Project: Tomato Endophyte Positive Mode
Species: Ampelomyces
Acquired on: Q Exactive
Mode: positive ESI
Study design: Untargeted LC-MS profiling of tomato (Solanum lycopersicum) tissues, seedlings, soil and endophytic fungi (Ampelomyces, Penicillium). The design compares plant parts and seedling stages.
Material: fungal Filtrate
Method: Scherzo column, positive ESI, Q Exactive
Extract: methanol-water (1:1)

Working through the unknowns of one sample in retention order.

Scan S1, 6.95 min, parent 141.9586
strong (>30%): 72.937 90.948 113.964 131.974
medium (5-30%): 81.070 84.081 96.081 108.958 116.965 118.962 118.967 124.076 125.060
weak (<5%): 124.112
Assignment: Likely inorganic or metal-containing ion.

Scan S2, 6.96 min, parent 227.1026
strong (>30%): 70.065 [C4H8N+ (loss of C6H7NO4)] 84.044 [C4H6NO+ (loss of C6H9NO3)] 181.097 [C9H13N2O2+ (loss of CH2O2)] 209.092 [C10H13N2O3+ (loss of H2O)]
medium (5-30%): 203.938 227.103 [precursor]
weak (<5%): 125.071 185.928 208.944
Assignment: [M+H]+ of C10H14N2O4; a weak lead is Cyclo(Pro-Glu), O=C(O)CCC1NC(=O)C2CCCN2C1=O or something close to it. Class: Carboxylic acids and derivatives.
Ranked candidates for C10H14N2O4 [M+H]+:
  Cyclo(Pro-Glu), O=C(O)CCC1NC(=O)C2CCCN2C1=O: 0.62
  CC(C(=O)O)N1CC(=O)N2CCCC2C1=O: 0.04
  something else: 0.34

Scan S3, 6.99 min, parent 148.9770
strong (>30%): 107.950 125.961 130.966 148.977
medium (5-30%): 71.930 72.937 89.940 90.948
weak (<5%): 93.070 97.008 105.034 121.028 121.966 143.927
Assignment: Probably not a sample metabolite as such: iron adduct ion, FeC2H7NO3+.

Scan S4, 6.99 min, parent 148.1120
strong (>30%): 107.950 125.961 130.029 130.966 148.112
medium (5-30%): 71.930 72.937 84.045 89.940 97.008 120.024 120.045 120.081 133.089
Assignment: Best ion formula, uncertain: C10H14N+. This spectrum alone may not be enough to confirm it. Much of the strong signal is not assigned to this ion.

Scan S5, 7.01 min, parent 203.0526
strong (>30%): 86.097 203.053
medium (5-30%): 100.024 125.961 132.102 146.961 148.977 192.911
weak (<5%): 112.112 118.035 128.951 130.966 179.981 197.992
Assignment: No confident formula. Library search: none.

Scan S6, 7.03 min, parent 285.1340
strong (>30%): 110.071 [C5H8N3+ (loss of C10H9NO2)] 285.134 [precursor]
medium (5-30%): 70.065 [C4H8N+] 82.053 83.060 [C4H7N2+] 120.081 [C8H10N+ (loss of C7H7N3O2)] 166.061 [C7H8N3O2+ (loss of C8H9N)] 199.072 212.118 [C13H14N3+ (loss of C2H3NO2)] 257.139 [C14H17N4O+ (loss of CO)] 268.107
weak (<5%): 84.045 87.044 239.049
Assignment: [M+H]+ of C15H16N4O2; probably CYCLO(-HIS-PHE), O=C1NC(Cc2cnc[nH]2)C(=O)NC1Cc1ccccc1 or a near isomer. Class: Carboxylic acids and derivatives.
Ranked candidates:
  CYCLO(-HIS-PHE), O=C1NC(Cc2cnc[nH]2)C(=O)NC1Cc1ccccc1 as [M+H]+: 0.71
  Phe-his, NC(Cc1ccccc1)C(=O)NC(Cc1cnc[nH]1)C(=O)O as [M+H-H2O]+: 0.09
  something else: 0.20

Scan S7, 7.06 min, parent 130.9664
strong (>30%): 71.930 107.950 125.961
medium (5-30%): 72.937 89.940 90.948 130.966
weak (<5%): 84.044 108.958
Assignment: Likely inorganic or metal-containing ion.

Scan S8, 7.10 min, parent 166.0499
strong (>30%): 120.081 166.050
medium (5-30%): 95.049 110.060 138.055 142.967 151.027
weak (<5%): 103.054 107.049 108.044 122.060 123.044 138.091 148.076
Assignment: Likely formula C8H7NO3 ([M+H]+, ion C8H8NO3+).

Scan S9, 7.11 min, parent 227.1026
strong (>30%): 70.065 [C4H8N+ (loss of C6H7NO4)] 84.044 [C4H6NO+ (loss of C6H9NO3)] 181.097 [C9H13N2O2+ (loss of CH2O2)] 209.092 [C10H13N2O3+ (loss of H2O)]
medium (5-30%): 227.103 [precursor]
weak (<5%): 125.071 [C6H9N2O+ (loss of C4H6O3)] 153.102 203.938
Assignment: [M+H]+ of C10H14N2O4; a weak lead is Cyclo(Pro-Glu), O=C(O)CCC1NC(=O)C2CCCN2C1=O or something close to it. Class: Carboxylic acids and derivatives.
Ranked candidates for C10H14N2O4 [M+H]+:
  Cyclo(Pro-Glu), O=C(O)CCC1NC(=O)C2CCCN2C1=O: 0.59
  PyroGlu-Pro, O=C1CCC(C(=O)N2CCCC2C(=O)O)N1: 0.04
  O=C(O)C1CCC(=O)N1C(=O)C1CCCN1: 0.03
  something else: 0.34

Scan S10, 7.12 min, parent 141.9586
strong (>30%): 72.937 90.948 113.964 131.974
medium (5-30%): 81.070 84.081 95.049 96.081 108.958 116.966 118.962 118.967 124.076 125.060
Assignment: Likely inorganic or metal-containing ion.

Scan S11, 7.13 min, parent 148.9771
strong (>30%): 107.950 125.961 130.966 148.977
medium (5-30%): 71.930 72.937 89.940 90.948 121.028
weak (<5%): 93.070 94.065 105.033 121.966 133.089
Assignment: Probably not a sample metabolite as such: iron adduct ion, FeC2H7NO3+.

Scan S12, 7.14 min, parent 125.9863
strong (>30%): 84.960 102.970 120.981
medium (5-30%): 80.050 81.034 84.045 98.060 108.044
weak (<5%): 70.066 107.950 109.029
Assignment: Probably not a sample metabolite as such: calcium adduct ion, CaC3H4NO2+.

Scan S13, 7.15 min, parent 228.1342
strong (>30%): 70.065 [C4H8N+ (loss of C6H10N2O3)] 141.102 [C7H13N2O+ (loss of C3H5NO2)] 169.097 [C8H13N2O2+ (loss of C2H5NO)] 210.096 211.108 [C10H15N2O3+ (loss of NH3)]
medium (5-30%): 71.069 84.044 [C4H6NO+ (loss of C6H12N2O2)] 85.040 [C3H5N2O+ (loss of C7H13NO2)] 85.047 96.081 [C6H10N+ (loss of C4H8N2O3)] 113.035 [C4H5N2O2+ (loss of C6H13NO)] 113.107 [C6H13N2+ (loss of C4H5NO3)] 133.032 182.101
Assignment: Likely formula C10H17N3O3 ([M+H]+, ion C10H18N3O3+). Class: Carboxylic acids and derivatives.
Ranked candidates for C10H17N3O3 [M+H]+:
  Cordycedipeptide A, CCC(C)C1NC(=O)C(CC(N)=O)NC1=O: 0.14
  CC(C)CC1NC(=O)C(CC(N)=O)NC1=O: 0.10
  something else: 0.76

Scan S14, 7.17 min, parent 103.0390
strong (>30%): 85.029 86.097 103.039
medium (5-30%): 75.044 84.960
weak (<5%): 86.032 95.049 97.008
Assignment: Losses from the precursor: H2O to 85.029, CO to 75.044. By mass alone: 85.029 C4H5O2+, 75.044 C3H7O2+. No confident formula. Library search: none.

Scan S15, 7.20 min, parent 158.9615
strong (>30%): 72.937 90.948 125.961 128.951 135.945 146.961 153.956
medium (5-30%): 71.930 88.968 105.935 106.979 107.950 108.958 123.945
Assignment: Likely inorganic or metal-containing ion.

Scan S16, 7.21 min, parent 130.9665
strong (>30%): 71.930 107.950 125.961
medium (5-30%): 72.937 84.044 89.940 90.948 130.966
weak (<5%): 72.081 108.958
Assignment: Likely inorganic or metal-containing ion.

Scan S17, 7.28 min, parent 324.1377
strong (>30%): 70.065 [C4H8N+] 84.081 [C5H10N+] 86.096 [C5H12N+] 106.065 [C7H8N+] 128.053 [C6H10NS+ (loss of C9H12N2O3)] 147.092 [C9H11N2+ (loss of C6H11NO3S)] 160.043 [C6H10NO2S+ (loss of C9H12N2O)] 163.108 [C6H15N2O3+ (loss of C9H7NS)] 174.058 [C7H12NO2S+ (loss of C8H10N2O)] 175.087 [C10H11N2O+ (loss of C5H11NO2S)] 189.069 [C7H13N2O2S+ (loss of C8H9NO)] 307.110 [C15H19N2O3S+ (loss of NH3)] 324.138 [precursor]
medium (5-30%): 86.060 [C4H8NO+]
Assignment: [M+H]+ of C15H21N3O3S; best candidate, uncertain: CC1(C)SC(CNC(=O)C(N)c2ccccc2)NC1C(=O)O. Class: Carboxylic acids and derivatives.
Ranked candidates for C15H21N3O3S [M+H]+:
  CC1(C)SC(CNC(=O)C(N)c2ccccc2)NC1C(=O)O: 0.68
  CC1(C)SC(C(N)C(=O)NCc2ccccc2)NC1C(=O)O: 0.04
  something else: 0.28

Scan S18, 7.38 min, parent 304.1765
strong (>30%): 70.065 [C4H8N+] 84.081 [C5H10N+] 217.134 [C13H17N2O+ (loss of C2H5N3O)] 245.128 [C14H17N2O2+ (loss of CH5N3)] 304.176 [precursor]
medium (5-30%): 84.044 [C4H6NO+] 86.097 [C5H12N+] 98.060 [C5H8NO+] 116.071 [C5H10NO2+ (loss of C10H12N4)] 120.081 [C8H10N+ (loss of C7H12N4O2)] 129.102 [C6H13N2O+ (loss of C9H9N3O)] 136.076 [C8H10NO+ (loss of C7H12N4O)] 200.107 [C13H14NO+ (loss of C2H8N4O)] 287.150 [C15H19N4O2+ (loss of NH3)]
Assignment: [M+H]+ of C15H21N5O2; a weak lead is N=C(N)NCCCC1NC(=O)C(Cc2ccccc2)NC1=O or something close to it. Class: Carboxylic acids and derivatives.
Ranked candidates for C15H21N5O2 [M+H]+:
  N=C(N)NCCCC1NC(=O)C(Cc2ccccc2)NC1=O: 0.52
  CC1(CCNC(=N)N)NC(=O)C(Cc2ccccc2)NC1=O (in silico): 0.03
  something else: 0.45

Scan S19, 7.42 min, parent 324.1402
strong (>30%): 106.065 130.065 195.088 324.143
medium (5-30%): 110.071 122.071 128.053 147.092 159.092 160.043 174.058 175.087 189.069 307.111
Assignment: By mass alone: 130.065 C9H8N+, 122.071 C6H8N3+, 110.071 C5H8N3+, 106.065 C7H8N+. Commonly read as 130.065 (indole methylene), 110.071 (histidine immonium), though other structures fit. No confident formula. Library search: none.

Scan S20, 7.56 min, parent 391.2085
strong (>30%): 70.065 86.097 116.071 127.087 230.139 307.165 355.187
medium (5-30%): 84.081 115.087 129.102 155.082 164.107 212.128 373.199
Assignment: Losses from the precursor: H2O to 373.199, 2 H2O to 355.187. Candidate ion formulas, none certain: C18H27N6O4+ (100% of fragment height); C17H31N2O8+ (94% of fragment height). Top candidate: [M+H]+ of C18H26N6O4. Assuming C18H27N6O4+: fragments: 373.199 C18H25N6O3+, 355.187 C18H23N6O2+, 307.165 C16H23N2O4+, 230.139 C11H20NO4+, 212.128 C11H18NO3+, 164.107 C10H14NO+, 155.082 C7H11N2O2+, 129.102 C6H13N2O+, 127.087 C6H11N2O+, 116.071 C5H10NO2+, 115.087 C5H11N2O+, 86.097 C5H12N+, 84.081 C5H10N+, 70.065 C4H8N+. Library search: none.

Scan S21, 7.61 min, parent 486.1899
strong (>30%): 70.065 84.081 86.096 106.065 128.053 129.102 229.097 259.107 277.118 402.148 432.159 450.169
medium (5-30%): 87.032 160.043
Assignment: Losses from the precursor: 2 H2O to 450.169, 3 H2O to 432.159. Candidate ion formulas, none certain: C21H32N3O8S+ (100% of fragment height). Top candidate: [M+H]+ of C21H31N3O8S. Assuming C21H32N3O8S+: fragments: 450.169 C21H28N3O6S+, 432.159 C21H26N3O5S+, 402.148 C20H24N3O4S+, 277.118 C14H17N2O4+, 259.107 C14H15N2O3+, 229.097 C13H13N2O2+, 160.043 C6H10NO2S+, 129.102 C6H13N2O+, 128.053 C6H10NS+, 106.065 C7H8N+, 86.096 C5H12N+, 84.081 C5H10N+, 70.065 C4H8N+. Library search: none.

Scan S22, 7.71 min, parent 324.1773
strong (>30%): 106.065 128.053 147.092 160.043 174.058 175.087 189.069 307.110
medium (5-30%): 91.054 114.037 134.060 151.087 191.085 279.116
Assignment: Best ion formula, uncertain: C15H27NNaO5+. Another ion of the same compound would help confirm this. Much of the strong signal is not assigned to this ion.

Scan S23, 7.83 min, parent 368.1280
strong (>30%): 106.065 [C7H8N+] 128.053 [C6H10NS+] 147.092 [C9H11N2+] 160.043 [C6H10NO2S+] 174.058 [C7H12NO2S+ (loss of C9H10N2O3)] 175.087 [C10H11N2O+ (loss of C6H11NO4S)] 189.069 307.110 [C15H19N2O3S+ (loss of CH3NO2)] 324.138 [C15H22N3O3S+ (loss of CO2)]
medium (5-30%): 70.065 [C4H8N+] 86.097 [C5H12N+] 114.037 [C5H8NS+] 120.081 [C8H10N+] 279.116 [C14H19N2O2S+ (loss of C2H3NO3)]
Assignment: [M+H]+ of C16H21N3O5S; a weak lead is CC1(C)SC(C(NC(=O)C(N)c2ccccc2)C(=O)O)NC1C(=O)O or something close to it. Class: Carboxylic acids and derivatives.
Ranked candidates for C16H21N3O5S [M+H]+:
  CC1(C)SC(C(NC(=O)C(N)c2ccccc2)C(=O)O)NC1C(=O)O: 0.59
  something else: 0.41

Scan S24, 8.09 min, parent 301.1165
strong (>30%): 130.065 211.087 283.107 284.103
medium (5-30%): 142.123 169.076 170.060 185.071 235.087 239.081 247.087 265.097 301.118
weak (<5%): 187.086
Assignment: Likely metal adduct ion.

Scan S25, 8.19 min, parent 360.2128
strong (>30%): 86.096 [C5H12N+] 201.123 [C9H17N2O3+ (loss of C7H13NO3)]
medium (5-30%): 70.065 [C4H8N+] 72.081 [C4H10N+] 84.081 [C5H10N+] 88.039 [C3H6NO2+] 123.117 [C9H15+] 132.102 [C6H14NO2+] 141.102 [C7H13N2O+] 156.102 [C8H14NO2+] 183.113 [C9H15N2O2+ (loss of C7H15NO4)] 202.108 [C9H16NO4+ (loss of C7H14N2O2)] 229.118 [C10H17N2O4+ (loss of C6H13NO2)] 247.128
Assignment: [M+H]+ of C16H29N3O6; a weak lead is Asp-Leu-Ile, CCC(C)C(NC(=O)C(CC(C)C)NC(=O)C(N)CC(=O)O)C(=O)O or something close to it. Class: Polypeptides.
Ranked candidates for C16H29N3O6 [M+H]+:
  Asp-Ile-Ile, CCC(C)C(NC(=O)C(NC(=O)C(N)CC(=O)O)C(C)CC)C(=O)O: 0.11
  Asp-Leu-Ile, CCC(C)C(NC(=O)C(CC(C)C)NC(=O)C(N)CC(=O)O)C(=O)O: 0.08
  Asp-Leu-Leu, CC(C)CC(NC(=O)C(CC(C)C)NC(=O)C(N)CC(=O)O)C(=O)O: 0.07
  Asp-Ile-Leu, CCC(C)C(NC(=O)C(N)CC(=O)O)C(=O)NC(CC(C)C)C(=O)O: 0.07
  something else: 0.67

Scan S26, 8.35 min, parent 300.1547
strong (>30%): 84.045 [C4H6NO+] 86.096 [C5H12N+] 129.066 [C5H9N2O2+ (loss of C8H13NO3)] 197.128 [C10H17N2O2+ (loss of C3H5NO3)]
medium (5-30%): 76.040 [C2H6NO2+] 225.124 [C11H17N2O3+ (loss of C2H5NO2)]
weak (<5%): 169.133
Assignment: Likely formula C13H21N3O5 ([M+H]+, ion C13H22N3O5+).

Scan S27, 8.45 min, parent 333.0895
strong (>30%): 75.027 [C3H7S+] 87.026 [C4H7S+] 91.054 [C7H7+] 118.065 [C8H8N+] 146.060 [C9H8NO+ (loss of C7H9NO3S)] 173.071 [C10H9N2O+ (loss of C6H8O3S)] 185.071 [C11H9N2O+ (loss of C5H8O3S)] 201.066 [C11H9N2O2+ (loss of C5H8O2S)] 213.066 [C12H9N2O2+ (loss of C4H8O2S)] 259.070 [C13H11N2O4+ (loss of C3H6S)] 333.090 [precursor]
medium (5-30%): 145.076 [C9H9N2+ (loss of C7H8O4S)] 157.076 [C10H9N2+ (loss of C6H8O4S)] 287.085 [C15H15N2O2S+ (loss of CH2O2)]
Assignment: Best ion formula, uncertain: C16H17N2O4S+.

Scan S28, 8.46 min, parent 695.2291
strong (>30%): 268.142 [C14H19N3NaO+] 617.252 [C30H38N6NaO5S+ (loss of CH2O2S)] 695.229 [precursor]
medium (5-30%): 70.065 [C4H8N+] 197.068 [C10H10N2NaO+] 294.121 349.166 423.182 458.216 468.202 539.274 573.262 [C29H38N6NaO3S+ (loss of C2H2O4S)]
weak (<5%): 372.099 651.243
Assignment: Likely formula C31H40N6O7S2 ([M+Na]+, ion C31H40N6NaO7S2+). Class: Carboxylic acids and derivatives.
Ranked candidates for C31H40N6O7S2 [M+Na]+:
  CC1(C)SC(CNC(=O)C(NC(=O)C(NC(=O)C(N)c2ccccc2)C2NC(C(=O)O)C(C)(C)S2)c2ccccc2)NC1C(=O)O: 0.48
  CN(C(=O)C(NC(=O)C(NC(=O)C(N)c1ccccc1)C1NC(C(=O)O)C(C)(C)S1)c1ccccc1)C1NC(C(=O)O)C(C)(C)S1: 0.07
  something else: 0.45

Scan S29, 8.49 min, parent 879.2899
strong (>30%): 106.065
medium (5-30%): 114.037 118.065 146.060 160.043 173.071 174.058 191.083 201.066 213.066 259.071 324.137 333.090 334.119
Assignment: By mass alone: 118.065 C8H8N+, 106.065 C7H8N+. No confident formula. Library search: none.
